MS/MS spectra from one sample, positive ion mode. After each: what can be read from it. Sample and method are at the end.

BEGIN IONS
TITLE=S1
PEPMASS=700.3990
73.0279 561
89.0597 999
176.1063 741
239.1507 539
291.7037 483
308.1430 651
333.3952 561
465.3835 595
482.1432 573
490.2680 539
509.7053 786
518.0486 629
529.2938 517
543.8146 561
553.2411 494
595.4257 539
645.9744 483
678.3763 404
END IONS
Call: Small ions: 89.0597 C4H9O2+, 73.0279 C3H5O2+. Possible markers: 89.0597 (polyethylene glycol unit). Eluted at 1693 s. Collision energy 15.

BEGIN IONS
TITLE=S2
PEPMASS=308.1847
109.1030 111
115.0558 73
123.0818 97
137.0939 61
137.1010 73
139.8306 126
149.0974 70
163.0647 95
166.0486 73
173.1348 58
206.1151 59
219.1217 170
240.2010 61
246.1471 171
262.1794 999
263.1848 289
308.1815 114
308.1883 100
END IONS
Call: Ion formula probably C17H26NO4+. Estimated probability 0.55. Eluted at 1728 s. Collision energy 15.
Annotated peaks: 308.1815 = C17H26NO4+ (precursor); 262.1794 = C16H24NO2+ loss of CH2O2; 246.1471 = C15H20NO2+ loss of C2H6O2; 206.1151 = C12H16NO2+; 166.0486 = C8H8NO3+; 149.0974 = C10H13O+; 137.0939 = C9H13O+; 123.0818 = C8H11O+

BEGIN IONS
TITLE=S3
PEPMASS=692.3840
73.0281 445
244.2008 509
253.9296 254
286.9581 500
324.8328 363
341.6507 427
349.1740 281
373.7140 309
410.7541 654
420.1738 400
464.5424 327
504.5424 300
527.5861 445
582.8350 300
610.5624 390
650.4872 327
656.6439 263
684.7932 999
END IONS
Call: Likely multiply charged ion. Another ion of the same compound would help confirm this. Estimated probability 0.90. Eluted at 1704 s. Collision energy 15.

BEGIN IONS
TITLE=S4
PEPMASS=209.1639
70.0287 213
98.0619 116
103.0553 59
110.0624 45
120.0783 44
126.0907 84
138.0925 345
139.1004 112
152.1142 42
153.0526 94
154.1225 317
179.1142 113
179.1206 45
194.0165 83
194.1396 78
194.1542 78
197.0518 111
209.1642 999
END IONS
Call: Formula candidates: C12H21N2O+ (score 0.51, explains 53%). Top candidate: [M+H]+ of C12H20N2O. Assuming C12H21N2O+: fragment formulas: 154.1225 C9H16NO+, 138.0925 C8H12NO+, 126.0907 C7H12NO+, 103.0553 C8H7+, 70.0287 C3H4NO+. Eluted at 1728 s. Collision energy 15.

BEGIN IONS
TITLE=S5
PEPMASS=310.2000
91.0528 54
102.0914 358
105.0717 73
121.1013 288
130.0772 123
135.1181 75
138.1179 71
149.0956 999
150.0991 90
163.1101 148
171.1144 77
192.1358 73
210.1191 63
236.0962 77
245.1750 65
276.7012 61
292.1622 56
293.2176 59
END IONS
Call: Ion formula probably C17H28NO4+. Estimated probability 0.70. Eluted at 1712 s. Collision energy 15.
Annotated peaks: 245.1750 = C13H25O4+ loss of C4H3N; 192.1358 = C12H18NO+; 163.1101 = C11H15O+; 149.0956 = C10H13O+; 135.1181 = C10H15+; 121.1013 = C9H13+; 102.0914 = C5H12NO+; 91.0528 = C7H7+

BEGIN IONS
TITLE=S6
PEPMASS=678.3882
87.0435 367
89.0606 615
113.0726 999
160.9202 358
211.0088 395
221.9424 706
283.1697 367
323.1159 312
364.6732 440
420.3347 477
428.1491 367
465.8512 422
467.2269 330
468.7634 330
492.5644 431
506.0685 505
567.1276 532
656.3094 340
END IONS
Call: Small ions: 89.0606 C4H9O2+, 87.0435 C4H7O2+. Possible markers: 89.0606 (polyethylene glycol unit). The spectrum may be mixed. Eluted at 1697 s. Collision energy 15.

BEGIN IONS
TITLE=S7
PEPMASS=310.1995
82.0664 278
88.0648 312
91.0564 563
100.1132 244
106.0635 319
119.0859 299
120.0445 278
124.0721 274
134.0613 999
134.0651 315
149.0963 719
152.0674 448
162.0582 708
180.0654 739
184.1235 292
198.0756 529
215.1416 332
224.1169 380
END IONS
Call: Ion formula probably C17H28NO4+. Estimated probability 0.56. Eluted at 1723 s. Collision energy 15.
Annotated peaks: 215.1416 = C15H19O+ loss of C2H9NO3; 198.0756 = C9H12NO4+; 180.0654 = C9H10NO3+; 149.0963 = C10H13O+; 134.0613 = C8H8NO+; 120.0445 = C7H6NO+; 119.0859 = C9H11+; 106.0635 = C7H8N+; 100.1132 = C6H14N+; 82.0664 = C5H8N+

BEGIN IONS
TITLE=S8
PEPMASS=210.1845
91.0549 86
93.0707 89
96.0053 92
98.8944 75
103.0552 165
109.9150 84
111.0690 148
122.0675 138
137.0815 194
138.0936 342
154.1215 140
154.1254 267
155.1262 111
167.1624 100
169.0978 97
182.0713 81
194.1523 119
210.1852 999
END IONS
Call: Losses from the precursor: C4H8 to 154.1215. Small ions: 93.0707 C7H9+. Eluted at 1725 s. Collision energy 15.

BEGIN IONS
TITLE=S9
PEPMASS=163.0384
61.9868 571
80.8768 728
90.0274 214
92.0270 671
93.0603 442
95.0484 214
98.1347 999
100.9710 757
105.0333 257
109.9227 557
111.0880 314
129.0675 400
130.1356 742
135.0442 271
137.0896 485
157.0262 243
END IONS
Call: Ion formula probably C9H7O3+. This scan alone may not settle the call. Some main peaks are unassigned, so the spectrum may be mixed. The spectrum may be mixed. Eluted at 1715 s. Collision energy 15.

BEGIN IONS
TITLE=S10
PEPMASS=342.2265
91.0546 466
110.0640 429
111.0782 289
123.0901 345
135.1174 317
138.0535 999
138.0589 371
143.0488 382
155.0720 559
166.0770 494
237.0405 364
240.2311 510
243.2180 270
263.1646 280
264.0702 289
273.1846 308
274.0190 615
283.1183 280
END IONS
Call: Small ions: 135.1174 C10H15+. Eluted at 1729 s. Collision energy 15.

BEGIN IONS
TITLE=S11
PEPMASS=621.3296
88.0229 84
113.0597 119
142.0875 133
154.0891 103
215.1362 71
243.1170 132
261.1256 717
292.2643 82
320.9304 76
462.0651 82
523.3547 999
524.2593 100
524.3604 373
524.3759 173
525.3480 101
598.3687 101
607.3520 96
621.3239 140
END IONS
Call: Tentatively CCCCCC=CCC=CCCCCCCCC(=O)SCCNC(=O)CCNC(=O)C(O)C(C)(C)COP(=O)(O)O or a related isomer (C29H53N2O8PS, [M+H]+). Likely class: Carboxylic acids and derivatives. This scan alone may not settle the call. Estimated probability 0.67. Eluted at 1731 s. Collision energy 15.
Annotated peaks: 621.3239 = C29H54N2O8PS+ (precursor); 523.3547 = C29H51N2O4S+ loss of H3PO4; 292.2643 = C19H34NO+; 215.1362 = C10H19N2O3+; 142.0875 = C7H12NO2+; 113.0597 = C6H9O2+; 88.0229 = C3H6NS+
Candidates for C29H53N2O8PS [M+H]+, with the chance of each: 0.67 CCCCCC=CCC=CCCCCCCCC(=O)SCCNC(=O)CCNC(=O)C(O)C(C)(C)COP(=O)(O)O; 0.33 not listed

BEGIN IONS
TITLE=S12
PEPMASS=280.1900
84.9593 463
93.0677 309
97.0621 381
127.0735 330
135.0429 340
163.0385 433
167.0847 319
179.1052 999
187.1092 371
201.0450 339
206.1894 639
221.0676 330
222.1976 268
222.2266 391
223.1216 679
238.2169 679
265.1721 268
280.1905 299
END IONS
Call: Ion formula probably C16H26NO3+. Eluted at 1725 s. Collision energy 15.

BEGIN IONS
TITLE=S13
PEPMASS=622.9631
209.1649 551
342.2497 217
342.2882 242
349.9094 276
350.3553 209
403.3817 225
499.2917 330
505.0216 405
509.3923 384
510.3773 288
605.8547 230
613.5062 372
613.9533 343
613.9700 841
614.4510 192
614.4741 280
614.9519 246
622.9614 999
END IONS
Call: Likely multiply charged ion. Another ion of the same compound would help confirm this. Estimated probability 0.90. Eluted at 1704 s. Collision energy 15.

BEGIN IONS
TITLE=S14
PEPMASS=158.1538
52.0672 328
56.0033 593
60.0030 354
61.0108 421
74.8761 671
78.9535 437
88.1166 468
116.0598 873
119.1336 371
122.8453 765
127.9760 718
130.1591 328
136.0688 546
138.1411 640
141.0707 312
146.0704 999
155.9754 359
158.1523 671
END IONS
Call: Losses from the precursor: CO to 130.1591. Small ions: 130.1591 C8H20N+. Eluted at 1727 s. Collision energy 15.

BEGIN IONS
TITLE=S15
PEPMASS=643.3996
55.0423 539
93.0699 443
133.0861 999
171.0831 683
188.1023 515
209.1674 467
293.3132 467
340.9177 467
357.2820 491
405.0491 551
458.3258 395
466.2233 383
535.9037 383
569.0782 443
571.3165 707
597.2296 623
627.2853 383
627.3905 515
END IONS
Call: Not annotated. Eluted at 1690 s. Collision energy 15.

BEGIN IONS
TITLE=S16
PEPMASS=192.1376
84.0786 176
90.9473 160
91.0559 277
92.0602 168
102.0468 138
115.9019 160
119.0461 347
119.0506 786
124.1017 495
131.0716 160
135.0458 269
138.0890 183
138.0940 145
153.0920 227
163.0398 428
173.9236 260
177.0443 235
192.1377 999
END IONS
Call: Ion formula probably C12H18NO+. This spectrum alone may not be enough to confirm it. Eluted at 1707 s. Collision energy 15.

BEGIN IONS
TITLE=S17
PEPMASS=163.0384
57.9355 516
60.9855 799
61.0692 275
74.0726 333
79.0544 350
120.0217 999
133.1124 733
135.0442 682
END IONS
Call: Ion formula probably C9H7O3+. This scan alone may not settle the call. Some main peaks are unassigned, so the spectrum may be mixed. The spectrum may be mixed. Eluted at 1715 s. Collision energy 15.

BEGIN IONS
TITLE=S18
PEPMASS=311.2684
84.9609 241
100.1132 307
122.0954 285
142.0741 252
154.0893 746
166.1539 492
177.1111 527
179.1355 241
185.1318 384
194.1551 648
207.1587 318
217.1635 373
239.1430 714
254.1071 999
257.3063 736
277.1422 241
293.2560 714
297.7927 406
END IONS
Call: Losses from the precursor: H2O to 293.2560. Small ions: 100.1132 C6H14N+. Eluted at 1705 s. Collision energy 15.

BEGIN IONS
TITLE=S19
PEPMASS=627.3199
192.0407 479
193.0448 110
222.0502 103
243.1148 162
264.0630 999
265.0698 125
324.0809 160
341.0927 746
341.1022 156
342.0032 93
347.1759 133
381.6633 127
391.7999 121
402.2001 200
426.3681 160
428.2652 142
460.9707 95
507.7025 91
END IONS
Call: Unknown. Eluted at 1720 s. Collision energy 15.

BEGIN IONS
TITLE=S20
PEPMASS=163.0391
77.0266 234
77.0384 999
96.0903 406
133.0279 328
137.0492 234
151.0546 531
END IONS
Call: Ion formula probably C9H7O3+. Eluted at 1726 s. Collision energy 15.

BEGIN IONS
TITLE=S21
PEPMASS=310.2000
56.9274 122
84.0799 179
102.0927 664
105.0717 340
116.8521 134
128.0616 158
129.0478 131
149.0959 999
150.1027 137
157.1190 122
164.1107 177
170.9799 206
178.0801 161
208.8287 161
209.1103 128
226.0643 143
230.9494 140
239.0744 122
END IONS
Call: Ion formula probably C17H28NO4+. This scan alone may not settle the call. Some main peaks are unassigned, so the spectrum may be mixed. Eluted at 1712 s. Collision energy 15.

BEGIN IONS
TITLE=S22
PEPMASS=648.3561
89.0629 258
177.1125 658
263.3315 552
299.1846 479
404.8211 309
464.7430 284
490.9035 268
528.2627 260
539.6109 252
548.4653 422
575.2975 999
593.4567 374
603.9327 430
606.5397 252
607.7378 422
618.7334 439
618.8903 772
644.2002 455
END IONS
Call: Likely multiply charged ion. Another ion of the same compound would help confirm this. Estimated probability 0.90. The spectrum may be mixed. Eluted at 1694 s. Collision energy 15.

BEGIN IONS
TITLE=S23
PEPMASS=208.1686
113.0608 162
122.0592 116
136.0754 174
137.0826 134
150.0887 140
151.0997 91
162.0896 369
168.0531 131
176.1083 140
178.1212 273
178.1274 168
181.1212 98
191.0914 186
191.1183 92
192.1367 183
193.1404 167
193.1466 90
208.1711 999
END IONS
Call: No confident match or formula. Eluted at 1711 s. Collision energy 15.

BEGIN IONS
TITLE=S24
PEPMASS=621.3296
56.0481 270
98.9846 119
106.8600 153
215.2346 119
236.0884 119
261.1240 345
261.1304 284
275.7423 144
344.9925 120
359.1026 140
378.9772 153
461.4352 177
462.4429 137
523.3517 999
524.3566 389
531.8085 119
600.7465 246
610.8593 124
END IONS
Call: Composition C29H54N2O8PS+; not identified further. This scan alone may not settle the call. Eluted at 1730 s. Collision energy 15.

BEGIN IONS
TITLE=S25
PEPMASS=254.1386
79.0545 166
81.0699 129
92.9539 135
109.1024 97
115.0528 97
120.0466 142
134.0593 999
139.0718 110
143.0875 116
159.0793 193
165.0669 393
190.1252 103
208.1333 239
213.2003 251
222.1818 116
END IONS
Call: Losses from the precursor: CH2O2 to 208.1333. Small ions: 109.1024 C8H13+, 79.0545 C6H7+. Eluted at 1722 s. Collision energy 15.

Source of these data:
MS platform: Waters SYNAPT G2-S
